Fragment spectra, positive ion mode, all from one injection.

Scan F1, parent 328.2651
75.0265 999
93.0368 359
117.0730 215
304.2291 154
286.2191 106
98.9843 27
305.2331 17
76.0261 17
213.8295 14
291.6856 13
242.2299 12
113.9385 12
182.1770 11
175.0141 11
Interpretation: Precursor loses C3H6 to 286.2191. Candidate ion formulas, none certain: C19H38NOS+ 0.34. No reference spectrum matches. Observed at 810 s.

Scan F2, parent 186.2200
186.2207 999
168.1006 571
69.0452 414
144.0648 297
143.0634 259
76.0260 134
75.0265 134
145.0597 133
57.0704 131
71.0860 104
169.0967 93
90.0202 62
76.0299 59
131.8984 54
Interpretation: Formula: undetermined. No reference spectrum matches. Observed at 812 s.

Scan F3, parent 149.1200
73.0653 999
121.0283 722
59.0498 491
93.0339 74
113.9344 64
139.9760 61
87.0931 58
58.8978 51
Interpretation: Formula: undetermined. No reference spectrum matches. Observed at 813 s.

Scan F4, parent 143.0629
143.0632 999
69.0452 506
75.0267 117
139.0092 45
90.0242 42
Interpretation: Ion formula probably C6H11N2S+. (p = 0.54). Observed at 816 s.
Ranked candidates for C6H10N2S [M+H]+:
  3-imidazol-1-ylpropane-1-thiol, SCCCn1ccnc1: 39%
  something else: 61%
Fragment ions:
  69.0452 C3H5N2+ (loss of C3H6S)
  75.0267 C3H7S+ (loss of C3H4N2)
  143.0632 C6H11N2S+ (precursor)

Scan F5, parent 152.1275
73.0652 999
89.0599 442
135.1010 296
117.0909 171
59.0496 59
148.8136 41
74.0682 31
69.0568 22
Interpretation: [M+NH4]+ of C6H14O3, probably 2-(2-Ethoxyethoxy)ethanol, CCOCCOCCO. Class: Organooxygen compounds. (p = 0.81). Observed at 817 s.
Ranked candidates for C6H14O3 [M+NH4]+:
  2-(2-Ethoxyethoxy)ethanol, CCOCCOCCO: 81%
  something else: 19%
Fragment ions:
  59.0496 C3H7O+ (loss of C3H11NO2)
  73.0652 C4H9O+ (loss of C2H9NO2)
  89.0599 C4H9O2+ (loss of C2H9NO)
  117.0909 C6H13O2+ (loss of H2O + NH3)
  135.1010 C6H15O3+ (loss of NH3)

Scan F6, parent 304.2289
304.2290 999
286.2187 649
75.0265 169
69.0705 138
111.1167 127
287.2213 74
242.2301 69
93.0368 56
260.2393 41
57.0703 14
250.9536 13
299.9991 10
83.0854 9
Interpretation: Precursor loses H2O to 286.2187. Low-mass fragments fit 111.1167 C8H15+, 69.0705 C5H9+. Candidate ion formulas, none certain: C16H34NO2S+ 0.46. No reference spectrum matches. Observed at 817 s.

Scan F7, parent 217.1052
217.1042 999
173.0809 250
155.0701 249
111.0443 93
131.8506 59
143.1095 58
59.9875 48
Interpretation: Low-mass fragments fit 155.0701 C8H11O3+. Candidate ion formulas, none certain: C10H17O5+ 0.18. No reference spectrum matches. Observed at 818 s.

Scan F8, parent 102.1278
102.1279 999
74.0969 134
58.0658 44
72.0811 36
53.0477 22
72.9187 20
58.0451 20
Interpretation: Likely formula C6H15N ([M+H]+, ion C6H16N+). Class: Organonitrogen compounds. (p = 0.89). Observed at 818 s.
Ranked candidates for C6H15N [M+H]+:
  Triethylamine, CCN(CC)CC: 44%
  something else: 56%
Fragment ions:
  58.0658 C3H8N+ (loss of C3H8)
  72.0811 C4H10N+ (loss of C2H6)
  74.0969 C4H12N+ (loss of C2H4)
  102.1279 C6H16N+ (precursor)

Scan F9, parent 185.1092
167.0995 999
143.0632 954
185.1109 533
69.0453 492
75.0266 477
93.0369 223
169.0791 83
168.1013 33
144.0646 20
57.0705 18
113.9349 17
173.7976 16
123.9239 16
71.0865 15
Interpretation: Precursor loses H2O to 167.0995, C3H6 to 143.0632. Formula: undetermined. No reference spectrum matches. Observed at 821 s.

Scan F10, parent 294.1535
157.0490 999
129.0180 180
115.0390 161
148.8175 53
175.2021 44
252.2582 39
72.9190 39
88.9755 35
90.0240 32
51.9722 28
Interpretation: [M+NH4]+ of C12H20O7, probably Triethyl citrate, CCOC(=O)CC(O)(CC(=O)OCC)C(=O)OCC. Class: Carboxylic acids and derivatives. (p = 0.85). Observed at 822 s.
Ranked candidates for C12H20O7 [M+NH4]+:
  Triethyl citrate, CCOC(=O)CC(O)(CC(=O)OCC)C(=O)OCC: 85%
  something else: 15%
Fragment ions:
  115.0390 C5H7O3+
  129.0180 C5H5O4+
  157.0490 C7H9O4+

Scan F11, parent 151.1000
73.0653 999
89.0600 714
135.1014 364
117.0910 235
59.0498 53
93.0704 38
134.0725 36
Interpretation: Formula: undetermined. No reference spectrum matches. Observed at 823 s.

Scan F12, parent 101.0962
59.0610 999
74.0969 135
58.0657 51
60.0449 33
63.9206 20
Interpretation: Ion formula probably C6H13O+. This scan alone may not settle the call. Much of the strong signal is not assigned to this ion. Observed at 824 s.

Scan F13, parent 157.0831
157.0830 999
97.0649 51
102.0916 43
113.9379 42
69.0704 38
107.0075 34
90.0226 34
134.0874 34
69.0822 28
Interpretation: Composition C6H14NaO3+; not identified further. This ion alone may not settle the call. Observed at 824 s.

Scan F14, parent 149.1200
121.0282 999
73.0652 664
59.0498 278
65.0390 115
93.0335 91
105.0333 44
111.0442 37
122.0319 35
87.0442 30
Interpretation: Formula: undetermined. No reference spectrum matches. Observed at 825 s.

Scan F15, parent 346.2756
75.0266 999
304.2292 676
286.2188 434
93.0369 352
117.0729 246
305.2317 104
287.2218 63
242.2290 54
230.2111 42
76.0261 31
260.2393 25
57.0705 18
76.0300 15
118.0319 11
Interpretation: Precursor loses C3H6 to 304.2292. Candidate ion formulas, none certain: C19H40NO2S+ 0.11. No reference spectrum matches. Observed at 825 s.

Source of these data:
Listed for the study as a whole: Bacteria, Fungi
Acquired on: Q Exactive Plus
Study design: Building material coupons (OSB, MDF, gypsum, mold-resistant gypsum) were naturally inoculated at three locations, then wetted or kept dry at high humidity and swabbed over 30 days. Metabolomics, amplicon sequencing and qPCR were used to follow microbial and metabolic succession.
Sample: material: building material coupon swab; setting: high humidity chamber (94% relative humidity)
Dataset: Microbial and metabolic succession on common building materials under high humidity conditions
Tags: metabolomics, built environment
MassIVE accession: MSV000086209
